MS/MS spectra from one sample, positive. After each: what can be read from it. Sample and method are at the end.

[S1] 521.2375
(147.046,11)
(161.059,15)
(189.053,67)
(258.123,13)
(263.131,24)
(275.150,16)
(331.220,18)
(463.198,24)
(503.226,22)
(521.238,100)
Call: Mass differences fit H2O to 503.226. Candidate ion formulas, none certain: C28H33N4O6+ (score 0.09, explains 88%). Retention time: 207 s.

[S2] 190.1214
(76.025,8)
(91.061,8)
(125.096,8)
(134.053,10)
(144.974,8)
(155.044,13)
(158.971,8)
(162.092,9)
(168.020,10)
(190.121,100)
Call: Tentative composition C12H16NO+. Another ion of the same compound would help confirm this. Retention time: 68 s.

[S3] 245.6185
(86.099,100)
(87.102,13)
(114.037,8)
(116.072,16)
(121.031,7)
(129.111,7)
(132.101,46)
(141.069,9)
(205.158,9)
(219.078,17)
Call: No annotation. Retention time: 121 s.

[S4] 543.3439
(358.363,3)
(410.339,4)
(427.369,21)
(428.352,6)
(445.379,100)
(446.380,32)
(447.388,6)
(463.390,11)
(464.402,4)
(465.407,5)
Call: Mass differences fit SO3 to 463.390. Candidate ion formulas, none certain: C28H51N2O6S+ (score 0.17, explains 83%). Retention time: 230 s.

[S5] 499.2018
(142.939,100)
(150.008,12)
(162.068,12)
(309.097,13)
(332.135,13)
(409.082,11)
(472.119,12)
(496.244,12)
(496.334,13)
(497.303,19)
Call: Unknown. Retention time: 285 s.

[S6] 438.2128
(86.094,6)
(118.030,7) C7H4NO+
(121.052,5)
(145.029,10) C9H5O2+
(149.059,18) C9H9O2+
(177.053,100) C10H9O3+
(178.057,7)
(265.151,35)
(364.165,8)
(419.054,6)
Call: C22H32NO8+; most likely C11H14O4 as [2M+NH4]+. No structure assigned. Another ion of the same compound would help confirm this. Retention time: 211 s.

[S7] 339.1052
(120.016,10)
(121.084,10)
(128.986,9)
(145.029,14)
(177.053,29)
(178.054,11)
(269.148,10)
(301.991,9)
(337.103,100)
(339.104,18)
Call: Tentative composition C16H19O8+. The call may need more than this one scan. Much of the strong signal is not assigned to this ion. Retention time: 120 s.

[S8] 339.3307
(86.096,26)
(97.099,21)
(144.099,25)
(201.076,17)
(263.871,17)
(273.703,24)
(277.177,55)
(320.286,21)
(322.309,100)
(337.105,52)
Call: By mass alone: 97.099 C7H13+, 86.096 C5H12N+. Commonly read as 86.096 (leucine or isoleucine immonium), though other structures fit. Retention time: 335 s.

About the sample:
Organism: Homo sapiens
MS platform: impact
Study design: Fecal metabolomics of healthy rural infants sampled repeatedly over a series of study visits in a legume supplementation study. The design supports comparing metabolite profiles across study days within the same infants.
Run details: clinical group: healthy; extract: ethanol-water (9:1); time: day 6; material: feces; method: C18 reverse phase, ESI positive, Maxis Impact HD
Dataset: Malawi Legume Study
